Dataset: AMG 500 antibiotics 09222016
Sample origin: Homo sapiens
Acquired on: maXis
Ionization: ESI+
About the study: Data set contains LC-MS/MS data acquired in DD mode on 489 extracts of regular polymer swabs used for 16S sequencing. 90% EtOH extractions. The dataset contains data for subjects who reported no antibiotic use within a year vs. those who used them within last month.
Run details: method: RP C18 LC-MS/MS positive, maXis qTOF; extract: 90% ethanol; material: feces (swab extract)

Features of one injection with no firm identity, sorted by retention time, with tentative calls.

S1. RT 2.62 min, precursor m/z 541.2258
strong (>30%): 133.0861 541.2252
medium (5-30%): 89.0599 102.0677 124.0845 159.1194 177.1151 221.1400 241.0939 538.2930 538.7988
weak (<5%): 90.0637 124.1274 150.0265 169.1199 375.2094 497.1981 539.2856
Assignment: Fragments with one fitting formula: 89.0599 C4H9O2+. Often a marker: 89.0599 (polyethylene glycol unit); isomers are possible. Formula: undetermined. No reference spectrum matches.

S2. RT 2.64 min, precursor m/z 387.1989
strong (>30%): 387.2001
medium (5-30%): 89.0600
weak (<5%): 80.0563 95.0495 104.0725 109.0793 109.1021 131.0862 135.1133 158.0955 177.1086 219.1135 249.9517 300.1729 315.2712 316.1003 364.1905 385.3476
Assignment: Fragments with one fitting formula: 131.0862 C10H11+, 109.1021 C8H13+, 89.0600 C4H9O2+. Often a marker: 89.0600 (polyethylene glycol unit); isomers are possible. Formula: undetermined. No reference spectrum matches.

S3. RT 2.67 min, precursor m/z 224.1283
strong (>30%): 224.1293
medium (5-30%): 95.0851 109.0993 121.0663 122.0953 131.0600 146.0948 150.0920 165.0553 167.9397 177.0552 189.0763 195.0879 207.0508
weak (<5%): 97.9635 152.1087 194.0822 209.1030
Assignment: Best ion formula, uncertain: C12H18NO3+. This scan alone may not settle the call.

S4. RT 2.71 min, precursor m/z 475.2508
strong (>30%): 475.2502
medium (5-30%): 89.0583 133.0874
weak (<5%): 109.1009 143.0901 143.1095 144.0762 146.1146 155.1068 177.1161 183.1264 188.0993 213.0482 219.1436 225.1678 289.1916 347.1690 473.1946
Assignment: Best ion formula, uncertain: C21H40NaO10+. This ion alone may not settle the call.

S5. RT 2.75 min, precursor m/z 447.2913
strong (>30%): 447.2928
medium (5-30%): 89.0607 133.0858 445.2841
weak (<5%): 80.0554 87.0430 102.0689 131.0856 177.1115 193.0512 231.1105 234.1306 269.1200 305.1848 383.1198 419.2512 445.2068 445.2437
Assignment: Fragments with one fitting formula: 131.0856 C10H11+, 89.0607 C4H9O2+. Often a marker: 89.0607 (polyethylene glycol unit); isomers are possible. Formula: undetermined. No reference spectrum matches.

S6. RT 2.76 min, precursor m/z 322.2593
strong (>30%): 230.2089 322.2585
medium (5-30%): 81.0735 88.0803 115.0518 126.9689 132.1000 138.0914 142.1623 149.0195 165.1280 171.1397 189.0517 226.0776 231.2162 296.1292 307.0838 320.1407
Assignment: Formula: undetermined. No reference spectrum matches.

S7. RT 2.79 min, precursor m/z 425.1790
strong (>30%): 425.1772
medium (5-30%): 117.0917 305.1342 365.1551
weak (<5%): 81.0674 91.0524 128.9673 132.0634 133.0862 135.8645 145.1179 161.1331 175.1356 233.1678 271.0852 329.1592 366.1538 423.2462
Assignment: Fragments with one fitting formula: 161.1331 C12H17+, 117.0917 C6H13O2+. Formula: undetermined. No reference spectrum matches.

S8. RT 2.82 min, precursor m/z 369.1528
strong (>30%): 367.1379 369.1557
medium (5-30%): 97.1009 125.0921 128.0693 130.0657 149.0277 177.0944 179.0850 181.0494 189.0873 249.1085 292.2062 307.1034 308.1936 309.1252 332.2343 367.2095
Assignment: Best ion formula, uncertain: C16H26NaO8+. This scan alone may not settle the call.

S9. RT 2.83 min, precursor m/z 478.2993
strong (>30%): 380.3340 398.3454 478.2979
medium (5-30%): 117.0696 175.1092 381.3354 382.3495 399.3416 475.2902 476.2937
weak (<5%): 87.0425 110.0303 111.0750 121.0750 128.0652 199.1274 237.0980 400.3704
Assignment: Best ion formula, uncertain: C27H44NO4S+.
Assigned peaks: 398.3454 C27H44NO+ | 382.3495 C27H44N+ | 380.3340 C27H42N+ | 117.0696 C9H9+

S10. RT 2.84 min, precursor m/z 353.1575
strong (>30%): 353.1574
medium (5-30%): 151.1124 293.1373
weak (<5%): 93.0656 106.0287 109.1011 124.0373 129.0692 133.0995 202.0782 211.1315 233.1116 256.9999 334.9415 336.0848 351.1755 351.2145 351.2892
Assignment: Best ion formula, uncertain: C16H26NaO7+.
Assigned peaks: 353.1574 precursor | 293.1373 C14H22NaO5+ | 211.1315 C10H20NaO3+ | 151.1124 C10H15O+ | 129.0692 C10H9+ | 109.1011 C8H13+

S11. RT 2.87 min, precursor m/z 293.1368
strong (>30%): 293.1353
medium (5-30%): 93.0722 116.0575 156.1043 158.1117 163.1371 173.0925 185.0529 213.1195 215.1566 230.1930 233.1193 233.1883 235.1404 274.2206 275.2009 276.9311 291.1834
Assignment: Best ion formula, uncertain: C14H22NaO5+. This scan alone may not settle the call.

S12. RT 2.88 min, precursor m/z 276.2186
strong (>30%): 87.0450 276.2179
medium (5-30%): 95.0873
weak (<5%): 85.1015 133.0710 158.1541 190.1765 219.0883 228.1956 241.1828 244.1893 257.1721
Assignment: Best ion formula, uncertain: C14H30NO4+.
Assigned peaks: 276.2179 precursor | 228.1956 C13H26NO2+ | 87.0450 C4H7O2+ | 85.1015 C6H13+

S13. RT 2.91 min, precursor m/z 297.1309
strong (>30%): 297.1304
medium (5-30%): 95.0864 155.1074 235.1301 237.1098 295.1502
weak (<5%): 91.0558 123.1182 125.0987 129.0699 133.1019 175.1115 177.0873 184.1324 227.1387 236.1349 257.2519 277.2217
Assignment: Ion C13H22NaO6+, likely [M+Na]+ of C13H22O6; structure open.
Possible structures for C13H22O6 [M+Na]+ (probability): 2,2-bis(acetyloxymethyl)pentyl acetate, CCCC(COC(C)=O)(COC(C)=O)COC(C)=O, p=0.24 | CCCCC(OC(C)=O)C(COC(C)=O)OC(C)=O (in silico), p=0.04 | 4,7-diacetyloxyheptyl acetate, CC(=O)OCCCC(CCCOC(C)=O)OC(C)=O, p=0.04 | (3,5-diacetyloxy-2,4-dimethylpentyl) acetate, CC(=O)OCC(C)C(OC(C)=O)C(C)COC(C)=O, p=0.03 | something else, p=0.65
Assigned peaks: 297.1304 precursor | 237.1098 C11H18NaO4+ | 235.1301 C12H20NaO3+ | 175.1115 C12H15O+ | 155.1074 C9H15O2+ | 133.1019 C10H13+ | 129.0699 C10H9+ | 123.1182 C9H15+ | 95.0864 C7H11+

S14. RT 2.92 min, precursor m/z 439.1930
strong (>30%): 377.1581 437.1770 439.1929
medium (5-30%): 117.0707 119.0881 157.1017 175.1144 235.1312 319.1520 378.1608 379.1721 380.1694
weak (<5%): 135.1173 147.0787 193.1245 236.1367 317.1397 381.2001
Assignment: Best ion formula, uncertain: C20H32NaO9+. This scan alone may not settle the call.
Assigned peaks: 439.1929 precursor | 379.1721 C18H28NaO7+ | 319.1520 C16H24NaO5+ | 317.1397 C18H21O5+ | 235.1312 C12H20NaO3+ | 157.1017 C12H13+ | 147.0787 C8H12NaO+ | 135.1173 C10H15+ | 117.0707 C9H9+

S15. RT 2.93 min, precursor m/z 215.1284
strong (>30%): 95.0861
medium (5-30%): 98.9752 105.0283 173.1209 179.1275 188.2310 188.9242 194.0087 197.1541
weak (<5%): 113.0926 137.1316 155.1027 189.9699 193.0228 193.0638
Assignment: Best ion formula, uncertain: C11H19O4+.
Assigned peaks: 95.0861 C7H11+
